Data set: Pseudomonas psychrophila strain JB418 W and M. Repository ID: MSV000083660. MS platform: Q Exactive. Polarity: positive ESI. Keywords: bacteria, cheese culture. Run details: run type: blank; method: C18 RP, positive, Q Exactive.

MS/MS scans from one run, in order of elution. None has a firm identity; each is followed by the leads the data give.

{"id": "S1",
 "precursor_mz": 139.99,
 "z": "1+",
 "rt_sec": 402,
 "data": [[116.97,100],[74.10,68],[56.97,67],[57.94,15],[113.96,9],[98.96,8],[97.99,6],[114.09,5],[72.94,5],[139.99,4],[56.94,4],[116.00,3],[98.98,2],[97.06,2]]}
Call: Likely inorganic or metal-containing ion. A better scan would help confirm this.

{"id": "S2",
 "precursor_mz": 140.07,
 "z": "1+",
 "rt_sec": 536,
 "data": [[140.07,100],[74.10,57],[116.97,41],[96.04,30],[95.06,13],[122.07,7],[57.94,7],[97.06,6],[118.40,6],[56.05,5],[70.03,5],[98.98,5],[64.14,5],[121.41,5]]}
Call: Tentative composition C5H11NNaO2+. This spectrum alone may not be enough to confirm it.

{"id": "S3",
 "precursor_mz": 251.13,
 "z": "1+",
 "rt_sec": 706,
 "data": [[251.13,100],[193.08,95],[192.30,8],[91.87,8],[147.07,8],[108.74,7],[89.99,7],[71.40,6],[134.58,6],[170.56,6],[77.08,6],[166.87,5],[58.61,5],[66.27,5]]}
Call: Tentative composition C12H20NaO4+. A better scan would help confirm this.

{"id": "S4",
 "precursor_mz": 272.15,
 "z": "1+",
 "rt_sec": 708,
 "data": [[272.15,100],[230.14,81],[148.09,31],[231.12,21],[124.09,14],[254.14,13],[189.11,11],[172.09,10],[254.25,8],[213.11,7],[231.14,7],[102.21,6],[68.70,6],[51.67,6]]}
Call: Tentative composition C14H18N5O+. Another ion of the same compound would help confirm this.

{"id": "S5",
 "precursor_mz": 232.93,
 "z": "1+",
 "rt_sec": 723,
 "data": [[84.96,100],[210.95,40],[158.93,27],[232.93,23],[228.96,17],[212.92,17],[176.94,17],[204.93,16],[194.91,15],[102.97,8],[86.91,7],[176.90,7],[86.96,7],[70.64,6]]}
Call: Likely inorganic or metal-containing ion. A better scan would help confirm this.
